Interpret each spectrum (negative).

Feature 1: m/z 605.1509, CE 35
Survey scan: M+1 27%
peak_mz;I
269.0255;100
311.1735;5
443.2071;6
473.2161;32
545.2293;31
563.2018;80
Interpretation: Best ion formula, uncertain: C28H29O15-. A better scan would help confirm this. Some main peaks are unassigned, so the spectrum may be mixed. Elutes at 61.3 min.

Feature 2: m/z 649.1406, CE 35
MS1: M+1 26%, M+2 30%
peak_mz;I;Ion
227.0744;4;
249.0872;3;
255.0653;20;C15H11O4-
271.1783;13;
283.0585;26;
284.0490;40;
285.1194;20;
297.3269;13;
298.1070;50;C14H18O7-•
299.0568;100;C16H11O6-
327.1929;8;
341.2200;7;
429.2845;6;
443.2307;7;
489.2569;12;
606.2853;12;
607.1974;8;
623.2939;4;
Interpretation: Best ion formula, uncertain: C29H29O17-. (p = 0.54). Elutes at 61.2 min.

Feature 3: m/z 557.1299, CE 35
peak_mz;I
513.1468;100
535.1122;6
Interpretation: Best ion formula, uncertain: C27H25O13-. A better scan would help confirm this. Elutes at 61.1 min.

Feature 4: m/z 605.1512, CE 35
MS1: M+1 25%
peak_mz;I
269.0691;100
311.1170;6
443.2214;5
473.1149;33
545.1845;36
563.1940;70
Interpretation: The ion is C28H29O15-. A better scan would help confirm this. Some main peaks are unassigned, so the spectrum may be mixed. Elutes at 60.9 min.

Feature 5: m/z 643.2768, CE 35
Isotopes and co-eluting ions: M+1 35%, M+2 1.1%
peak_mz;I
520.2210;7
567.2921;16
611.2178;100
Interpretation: Best ion formula, uncertain: C35H39N4O8-. A better scan would help confirm this. Some main peaks are unassigned, so the spectrum may be mixed. Elutes at 60.7 min.

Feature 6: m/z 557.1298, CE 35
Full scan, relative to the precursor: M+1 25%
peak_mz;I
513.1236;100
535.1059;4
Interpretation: Best ion formula, uncertain: C27H25O13-. A better scan would help confirm this. Some main peaks are unassigned, so the spectrum may be mixed. Elutes at 58.9 min.

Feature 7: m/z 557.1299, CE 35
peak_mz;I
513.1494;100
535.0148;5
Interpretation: Best ion formula, uncertain: C27H25O13-. A better scan would help confirm this. Some main peaks are unassigned, so the spectrum may be mixed. Elutes at 60.6 min.

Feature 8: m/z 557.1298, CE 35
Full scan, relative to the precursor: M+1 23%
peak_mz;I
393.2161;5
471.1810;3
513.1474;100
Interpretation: Best ion formula, uncertain: C27H25O13-. A better scan would help confirm this. Elutes at 59.2 min.

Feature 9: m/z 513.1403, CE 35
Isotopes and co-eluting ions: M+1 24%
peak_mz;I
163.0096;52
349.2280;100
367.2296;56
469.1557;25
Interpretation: The ion is C26H25O11-. A better scan would help confirm this. Some main peaks are unassigned, so the spectrum may be mixed. Elutes at 59.7 min.

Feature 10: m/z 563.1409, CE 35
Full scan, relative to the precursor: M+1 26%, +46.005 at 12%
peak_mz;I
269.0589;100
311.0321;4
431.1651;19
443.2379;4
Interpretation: Best ion formula, uncertain: C26H27O14-. A better scan would help confirm this. Elutes at 61.1 min.

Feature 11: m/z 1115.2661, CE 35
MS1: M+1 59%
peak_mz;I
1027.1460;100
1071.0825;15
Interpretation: Best ion formula, uncertain: C54H51O26-. This ion alone may not settle the call. Some main peaks are unassigned, so the spectrum may be mixed. Elutes at 58.9 min.

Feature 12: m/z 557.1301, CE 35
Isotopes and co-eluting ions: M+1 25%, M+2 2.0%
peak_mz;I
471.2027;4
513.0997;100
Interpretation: Best ion formula, uncertain: C27H25O13-. A better scan would help confirm this. Elutes at 62.0 min.

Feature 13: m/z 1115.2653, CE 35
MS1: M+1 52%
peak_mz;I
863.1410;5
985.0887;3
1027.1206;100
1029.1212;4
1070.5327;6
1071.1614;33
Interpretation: Best ion formula, uncertain: C54H51O26-. This ion alone may not settle the call. Some main peaks are unassigned, so the spectrum may be mixed. Elutes at 61.2 min.

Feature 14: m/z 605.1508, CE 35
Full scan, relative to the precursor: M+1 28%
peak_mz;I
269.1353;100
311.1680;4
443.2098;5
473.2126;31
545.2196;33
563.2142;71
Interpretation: The ion is C28H29O15-. A better scan would help confirm this. Some main peaks are unassigned, so the spectrum may be mixed. Elutes at 61.7 min.

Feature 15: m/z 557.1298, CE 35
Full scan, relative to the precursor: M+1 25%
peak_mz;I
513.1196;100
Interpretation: Best ion formula, uncertain: C27H25O13-. A better scan would help confirm this. Some main peaks are unassigned, so the spectrum may be mixed. Elutes at 60.1 min.

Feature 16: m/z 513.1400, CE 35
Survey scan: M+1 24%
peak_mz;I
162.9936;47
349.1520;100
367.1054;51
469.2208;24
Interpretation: The ion is C26H25O11-. A better scan would help confirm this. Some main peaks are unassigned, so the spectrum may be mixed. Elutes at 60.1 min.

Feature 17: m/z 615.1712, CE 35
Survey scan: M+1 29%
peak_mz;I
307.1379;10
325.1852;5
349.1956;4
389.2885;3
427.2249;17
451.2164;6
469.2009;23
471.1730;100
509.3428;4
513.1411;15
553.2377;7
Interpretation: The ion is C30H31O14-. A better scan would help confirm this. Some main peaks are unassigned, so the spectrum may be mixed. Elutes at 59.2 min.

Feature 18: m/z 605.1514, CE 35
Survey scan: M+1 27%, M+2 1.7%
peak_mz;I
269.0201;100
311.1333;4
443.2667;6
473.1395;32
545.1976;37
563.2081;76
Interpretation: The ion is C28H29O15-. A better scan would help confirm this. Some main peaks are unassigned, so the spectrum may be mixed. Elutes at 59.5 min.

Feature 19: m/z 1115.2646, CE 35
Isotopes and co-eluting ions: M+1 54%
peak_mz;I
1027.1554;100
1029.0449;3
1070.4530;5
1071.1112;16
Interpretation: Best ion formula, uncertain: C54H51O26-. This ion alone may not settle the call. Some main peaks are unassigned, so the spectrum may be mixed. Elutes at 60.2 min.

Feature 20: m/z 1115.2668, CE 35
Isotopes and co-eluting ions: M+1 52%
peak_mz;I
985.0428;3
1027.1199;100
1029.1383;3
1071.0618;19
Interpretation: Best ion formula, uncertain: C54H51O26-. This ion alone may not settle the call. Some main peaks are unassigned, so the spectrum may be mixed. Elutes at 59.4 min.

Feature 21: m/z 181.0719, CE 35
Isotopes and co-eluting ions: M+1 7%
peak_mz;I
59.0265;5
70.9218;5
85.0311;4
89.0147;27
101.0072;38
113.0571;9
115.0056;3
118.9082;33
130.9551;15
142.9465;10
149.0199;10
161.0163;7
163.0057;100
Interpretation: The ion is C6H13O6-. A better scan would help confirm this. Some main peaks are unassigned, so the spectrum may be mixed. Elutes at 61.4 min.

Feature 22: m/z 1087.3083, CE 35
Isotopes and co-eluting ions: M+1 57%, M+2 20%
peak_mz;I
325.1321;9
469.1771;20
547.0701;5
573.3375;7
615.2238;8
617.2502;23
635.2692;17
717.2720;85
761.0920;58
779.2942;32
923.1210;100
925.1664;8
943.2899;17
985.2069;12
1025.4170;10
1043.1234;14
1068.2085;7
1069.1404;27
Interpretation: Best ion formula, uncertain: C54H55O24-. Elutes at 60.4 min.

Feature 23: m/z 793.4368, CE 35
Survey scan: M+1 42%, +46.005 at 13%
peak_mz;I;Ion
569.5173;11;
613.4464;11;C38H61O6-
631.4374;100;
673.4229;6;
Interpretation: Best ion formula, uncertain: C42H65O14-. (p = 0.64). Elutes at 61.8 min.
Ranked candidates for C42H66O14 [M-H]-: metildigoxin, COC1C(O)CC(OC2C(O)CC(OC3C(O)CC(OC4CCC5(C)C(CCC6C5CC(O)C5(C)C(C7=CC(=O)OC7)CCC65O)C4)OC3C)OC2C)OC1C, p=0.13; other, p=0.87

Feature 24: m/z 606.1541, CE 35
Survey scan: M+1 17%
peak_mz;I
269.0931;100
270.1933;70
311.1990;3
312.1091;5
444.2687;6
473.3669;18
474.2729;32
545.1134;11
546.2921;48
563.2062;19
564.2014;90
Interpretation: Best ion formula, uncertain: C28H29O15-. The selected precursor is its M+1 isotope peak. Elutes at 61.2 min.

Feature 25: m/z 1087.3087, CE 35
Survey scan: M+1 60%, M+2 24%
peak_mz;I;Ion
325.2135;8;
327.2682;8;C23H35O-
469.2762;14;C32H37O3-
471.1609;7;C32H23O4-
617.0316;13;
635.2157;10;C34H35O12-
717.2616;9;
761.2795;13;C41H45O14-
779.2178;31;C39H39O17-
821.2896;14;
923.3142;100;C50H51O17-
943.1532;38;
981.4423;9;
985.1663;10;
999.6539;9;
1043.3921;8;
1068.7483;22;
1069.4545;18;
Interpretation: Best ion formula, uncertain: C54H55O24-. (p = 0.81). Elutes at 60.0 min.

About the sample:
Listed for the study as a whole: Petroselinum crispum, blank sample
Acquired on: LTQ-FT (Thermo Fisher Scientific)
This injection: cultivar: Paramount; organism: Petroselinum crispum; treatment: greenhouse grown, 34S labeled; tissue: shoot
Project: LC-MS analysis of parsley
Repository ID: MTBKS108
